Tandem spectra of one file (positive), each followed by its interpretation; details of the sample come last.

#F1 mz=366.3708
200.1625 33;
266.2812 22;
284.2923 1000 C18H38NO+ loss of C6H10;
285.2951 139;
366.3707 468 precursor
-> Tentatively N-cyclohexyloctadecanamide, CCCCCCCCCCCCCCCCCC(=O)NC1CCCCC1 or a related isomer (C24H47NO, [M+H]+). Retention time: 536 s.
Possible structures for C24H47NO [M+H]+ (probability): N-cyclohexyloctadecanamide, CCCCCCCCCCCCCCCCCC(=O)NC1CCCCC1 66%; something else 34%

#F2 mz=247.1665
107.0588 66 C6H7N2+;
124.0863 1000 C6H10N3+;
125.0881 74;
148.0854 236 C8H10N3+ loss of C4H9N3;
149.0879 32;
165.1116 118 C8H13N4+ loss of C4H6N2;
189.1120 61 C10H13N4+ loss of C2H6N2;
206.1381 26
-> Ion formula probably C12H19N6+. Retention time: 729 s.

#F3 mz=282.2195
134.0953 348 C9H12N+;
135.0991 37;
210.1258 49 C15H16N+ loss of C5H12;
211.1346 51;
212.1366 40;
282.2200 1000 precursor
-> Tentatively N-phenyl-4-(2,4,4-trimethylpentan-2-yl)aniline, CC(C)(C)CC(C)(C)c1ccc(Nc2ccccc2)cc1 (C20H27N, [M+H]+). Class: Benzene and substituted derivatives. Retention time: 456 s.
Possible structures for C20H27N [M+H]+ (probability): N-phenyl-4-(2,4,4-trimethylpentan-2-yl)aniline, CC(C)(C)CC(C)(C)c1ccc(Nc2ccccc2)cc1 57%; DBDPA, CC(C)(C)c1ccc(Nc2ccc(C(C)(C)C)cc2)cc1 10%; 4-(2-methylheptan-2-yl)-N-phenylaniline, CCCCCC(C)(C)c1ccc(Nc2ccccc2)cc1 6%; something else 27%

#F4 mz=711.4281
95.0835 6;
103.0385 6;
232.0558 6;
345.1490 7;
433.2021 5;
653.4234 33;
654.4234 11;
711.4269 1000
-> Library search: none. Formula candidates: C45H59O7+ (score 0.08, explains 100%). Small ions: 103.0385 C4H7O3+. Retention time: 394 s.

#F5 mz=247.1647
107.0593 96 C6H7N2+;
124.0859 1000 C6H10N3+;
125.0890 88;
148.0856 410 C8H10N3+ loss of C4H9N3;
149.0870 65;
165.1115 195 C8H13N4+ loss of C4H6N2;
166.1135 50;
189.1118 43 C10H13N4+ loss of C2H6N2;
206.1354 45;
230.1301 39
-> Ion formula probably C12H19N6+. Retention time: 543 s.

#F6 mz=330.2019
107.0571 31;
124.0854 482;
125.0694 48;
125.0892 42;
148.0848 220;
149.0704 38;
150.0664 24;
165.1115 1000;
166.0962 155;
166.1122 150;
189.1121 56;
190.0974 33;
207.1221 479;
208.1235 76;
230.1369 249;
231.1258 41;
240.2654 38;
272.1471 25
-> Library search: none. Formula candidates: C15H28N3O5+ (score 0.16, explains 84%). Retention time: 728 s.

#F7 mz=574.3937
103.0374 1000 C4H7O3+;
121.0629 416 C8H9O+;
131.0681 546 C6H11O3+;
133.0850 208 C6H13O3+;
135.0787 376 C9H11O+;
147.0642 345 C6H11O4+;
149.0938 175;
165.0885 656;
175.0948 738 C8H15O4+;
177.1109 158 C8H17O4+;
179.1030 271;
191.0894 335 C8H15O5+;
191.1411 409 C13H19O+;
207.1198 184;
209.1149 497 C12H17O3+;
221.1138 167;
235.1149 259 C10H19O6+;
235.1664 823 C15H23O2+;
236.1690 132;
265.1403 160 C15H21O4+;
279.1932 331 C17H27O3+;
285.1678 636 C15H25O5+;
305.2448 219 C20H33O2+;
417.2094 688 C20H33O9+;
418.2114 161;
487.2872 503 C25H43O9+ loss of C5H13N;
488.2932 263;
574.3917 305 precursor
-> Likely formula C30H52O9 ([M+NH4]+, ion C30H56NO9+). Class: Benzene and substituted derivatives. Retention time: 397 s.

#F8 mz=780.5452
121.0622 255;
131.0689 133 C6H11O3+;
133.0840 1000 C6H13O3+;
135.0788 170 C9H11O+;
147.0791 338 C10H11O+;
149.0938 128;
161.1309 139 C12H17+;
165.0879 333;
166.0935 104;
177.1094 608;
191.1048 132 C12H15O2+;
191.1407 315 C13H19O+;
205.1547 257;
209.1135 194;
217.1555 442;
219.1716 209 C15H23O+;
221.1346 183 C17H17+;
235.1279 126;
235.1670 605 C15H23O2+;
236.1694 186;
259.1996 100;
261.2176 271;
279.1931 116 C17H27O3+;
305.2449 587 C20H33O2+;
306.2480 155;
693.4407 196 C35H65O13+ loss of C5H13N;
763.5186 125 C40H75O13+ loss of NH3;
780.5399 285 precursor
-> [M+NH4]+ of C40H74O13, probably CCC(C)(C)c1ccc(OCCOCCOCCOCCOCCOCCOCCOCCOCCOCCOCCOCCO)c(C(C)(C)CC)c1. Retention time: 389 s.
Possible structures for C40H74O13 [M+NH4]+ (probability): CCC(C)(C)c1ccc(OCCOCCOCCOCCOCCOCCOCCOCCOCCOCCOCCOCCO)c(C(C)(C)CC)c1 70%; something else 30%

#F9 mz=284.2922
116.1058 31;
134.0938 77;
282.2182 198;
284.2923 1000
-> Ion formula probably C18H38NO+. Retention time: 458 s.

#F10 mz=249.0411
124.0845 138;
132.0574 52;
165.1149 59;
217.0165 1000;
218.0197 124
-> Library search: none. Formula candidates: C12H10ClN2O2+ (score 0.17, explains 56%). Losses from the precursor: CH4O to 217.0165. Retention time: 223 s.

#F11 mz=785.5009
133.0822 6;
171.0606 5 C6H12NaO4+;
199.0916 6 C8H16NaO4+;
235.1678 6;
287.1413 6;
507.2744 5;
785.5017 1000 precursor
-> Tentatively CCC(C)(C)c1ccc(OCCOCCOCCOCCOCCOCCOCCOCCOCCOCCOCCOCCO)c(C(C)(C)CC)c1 (C40H74O13, [M+Na]+). Another ion of the same compound would help confirm this. Retention time: 389 s.

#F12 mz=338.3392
134.0964 37;
256.2606 1000 C16H34NO+ loss of C6H10;
257.2648 197;
258.2653 26;
338.3396 451 precursor
-> Ion formula probably C22H44NO+. Retention time: 503 s.
Possible structures for C22H43NO [M+H]+ (probability): N-cyclohexylhexadecanamide, CCCCCCCCCCCCCCCC(=O)NC1CCCCC1 33%; something else 67%

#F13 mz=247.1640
107.0593 93 C6H7N2+;
124.0854 1000 C6H10N3+;
125.0873 168;
148.0847 208;
149.0848 48;
165.1112 180;
189.1120 64 C10H13N4+ loss of C2H6N2;
206.1393 54 C10H16N5+ loss of C2H3N
-> Ion formula probably C12H19N6+. Retention time: 479 s.

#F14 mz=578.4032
114.0911 25 C6H12NO+;
121.0987 9;
126.1260 28 C8H16N+;
127.0375 9 C6H7O3+;
145.1008 17 C11H13+;
147.1134 25;
159.1143 25;
161.1298 46;
162.1332 11;
173.1300 10;
255.2076 207 C19H27+;
256.2109 51;
273.2179 29 C19H29O+;
381.3117 10 C27H41O+;
435.2723 41 C25H39O6+;
436.2727 13 C24H38NO6+;
558.3925 9;
560.3906 98 C33H54NO6+ loss of H2O;
561.3965 45;
562.3902 18;
578.4032 1000 precursor
-> [M+H]+ of C33H55NO7; probably CC1CCC2(NC1)OC1CC3C4CCC5CC(OC6OC(CO)C(O)C(O)C6O)CCC5(C)C4CCC3(C)C1C2C or a near isomer. Class: Steroids and steroid derivatives. Retention time: 209 s.
Possible structures for C33H55NO7 [M+H]+ (probability): CC1CCC2(NC1)OC1CC3C4CCC5CC(OC6OC(CO)C(O)C(O)C6O)CCC5(C)C4CCC3(C)C1C2C 71%; something else 29%

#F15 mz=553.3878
263.1945 116;
313.1779 1000 C15H30NaO3S+;
314.1819 181;
315.1737 62;
551.6233 43;
553.3870 524 precursor
-> Likely formula C30H58O5S ([M+Na]+, ion C30H58NaO5S+). Retention time: 558 s.
Possible structures for C30H58O5S [M+Na]+ (probability): Didodecyl 3,3'-sulphinylbispropionate, CCCCCCCCCCCCOC(=O)CC[S+]([O-])CCC(=O)OCCCCCCCCCCCC 37%; something else 63%

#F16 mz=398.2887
95.0479 21;
103.0381 274 C4H7O3+;
105.0689 70 C8H9+;
119.0470 34;
121.0631 147 C8H9O+;
121.1001 52 C9H13+;
133.0632 480 C9H9O+;
134.0665 49;
135.0790 276 C9H11O+;
139.0733 79 C8H11O2+;
147.0784 41 C10H11O+;
149.0572 125;
149.0942 761 C10H13O+;
150.0987 72;
151.0735 92 C9H11O2+;
159.0791 22;
165.0874 39;
177.0891 1000 C11H13O2+;
178.0921 83;
195.0992 191 C11H15O3+;
203.1399 21;
223.0938 69;
241.1053 994 C12H17O5+;
242.1082 104;
243.1113 23
-> Likely formula C22H36O5 ([M+NH4]+, ion C22H40NO5+). Class: Benzene and substituted derivatives. Retention time: 398 s.

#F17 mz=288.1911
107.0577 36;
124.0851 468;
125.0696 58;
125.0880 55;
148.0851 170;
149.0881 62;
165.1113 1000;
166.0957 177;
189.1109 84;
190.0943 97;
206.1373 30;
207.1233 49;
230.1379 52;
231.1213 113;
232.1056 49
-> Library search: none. Formula candidates: C13H26N3O4+ (score 0.37, explains 86%). Retention time: 732 s.

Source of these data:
The study covers: Blanks, Standards, Soil
This injection: material: soil
Dataset: 3D Nightshades Soils, Blanks, Standards
